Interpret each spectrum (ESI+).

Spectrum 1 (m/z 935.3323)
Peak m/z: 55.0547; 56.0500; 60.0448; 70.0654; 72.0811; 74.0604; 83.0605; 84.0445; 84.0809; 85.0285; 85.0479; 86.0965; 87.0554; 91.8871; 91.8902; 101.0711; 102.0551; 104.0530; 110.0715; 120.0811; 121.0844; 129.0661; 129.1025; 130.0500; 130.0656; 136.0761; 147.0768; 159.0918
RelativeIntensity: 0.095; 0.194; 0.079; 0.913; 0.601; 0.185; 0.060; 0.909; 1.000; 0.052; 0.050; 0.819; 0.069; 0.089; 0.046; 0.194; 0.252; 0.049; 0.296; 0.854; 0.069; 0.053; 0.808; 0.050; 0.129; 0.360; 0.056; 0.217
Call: Fragments with one fitting formula: 159.0918 C10H11N2+, 147.0768 C5H11N2O3+, 136.0761 C8H10NO+, 130.0656 C9H8N+, 129.1025 C6H13N2O+, 129.0661 C5H9N2O2+, 120.0811 C8H10N+, 110.0715 C5H8N3+, 102.0551 C4H8NO2+, 101.0711 C4H9N2O+, 87.0554 C3H7N2O+, 86.0965 C5H12N+, 85.0285 C4H5O2+, 84.0809 C5H10N+, 84.0445 C4H6NO+, 83.0605 C4H7N2+, 74.0604 C3H8NO+, 72.0811 C4H10N+, 70.0654 C4H8N+, 60.0448 C2H6NO+, 56.0500 C3H6N+, 55.0547 C4H7+. Possible markers: 159.0918 (tryptophan immonium), 136.0761 (tyrosine immonium), 120.0811 (phenylalanine immonium). No formula scored well. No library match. Observed at 4.2 min.

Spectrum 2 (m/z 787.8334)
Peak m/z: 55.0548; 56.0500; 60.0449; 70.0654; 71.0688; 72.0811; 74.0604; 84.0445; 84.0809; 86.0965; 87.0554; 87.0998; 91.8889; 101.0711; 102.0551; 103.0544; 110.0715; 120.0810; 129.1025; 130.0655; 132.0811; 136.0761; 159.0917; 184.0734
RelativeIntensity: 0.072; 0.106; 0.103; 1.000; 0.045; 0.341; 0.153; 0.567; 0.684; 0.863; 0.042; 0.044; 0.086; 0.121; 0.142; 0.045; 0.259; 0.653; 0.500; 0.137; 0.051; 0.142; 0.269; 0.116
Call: Fragments with one fitting formula: 159.0917 C10H11N2+, 136.0761 C8H10NO+, 132.0811 C9H10N+, 130.0655 C9H8N+, 129.1025 C6H13N2O+, 120.0810 C8H10N+, 110.0715 C5H8N3+, 102.0551 C4H8NO2+, 101.0711 C4H9N2O+, 86.0965 C5H12N+, 84.0809 C5H10N+, 84.0445 C4H6NO+, 74.0604 C3H8NO+, 72.0811 C4H10N+, 70.0654 C4H8N+, 60.0449 C2H6NO+, 56.0500 C3H6N+. Possible markers: 159.0917 (tryptophan immonium), 120.0810 (phenylalanine immonium), 110.0715 (histidine immonium). No formula scored well. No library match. Observed at 4.2 min.

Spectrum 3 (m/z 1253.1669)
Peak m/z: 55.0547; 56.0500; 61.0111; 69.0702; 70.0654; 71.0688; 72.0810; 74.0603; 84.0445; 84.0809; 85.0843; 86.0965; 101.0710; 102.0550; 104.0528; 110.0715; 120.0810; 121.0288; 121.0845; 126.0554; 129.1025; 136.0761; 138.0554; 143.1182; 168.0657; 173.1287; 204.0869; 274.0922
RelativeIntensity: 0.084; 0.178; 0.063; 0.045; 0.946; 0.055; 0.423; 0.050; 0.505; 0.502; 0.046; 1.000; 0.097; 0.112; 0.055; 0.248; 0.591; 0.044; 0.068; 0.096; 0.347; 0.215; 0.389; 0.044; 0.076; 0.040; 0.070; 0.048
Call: Fragments with one fitting formula: 168.0657 C8H10NO3+, 138.0554 C7H8NO2+, 136.0761 C8H10NO+, 129.1025 C6H13N2O+, 126.0554 C6H8NO2+, 120.0810 C8H10N+, 110.0715 C5H8N3+, 102.0550 C4H8NO2+, 101.0710 C4H9N2O+, 86.0965 C5H12N+, 84.0809 C5H10N+, 84.0445 C4H6NO+, 74.0603 C3H8NO+, 72.0810 C4H10N+, 70.0654 C4H8N+, 56.0500 C3H6N+, 55.0547 C4H7+. Possible markers: 136.0761 (tyrosine immonium), 120.0810 (phenylalanine immonium), 110.0715 (histidine immonium). No formula scored well. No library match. Observed at 4.2 min.

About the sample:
Organism: Homo sapiens
MS platform: Q Exactive
Study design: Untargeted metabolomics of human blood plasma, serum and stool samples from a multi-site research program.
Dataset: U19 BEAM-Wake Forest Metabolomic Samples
Keywords: Serum, Plasma, Fecal
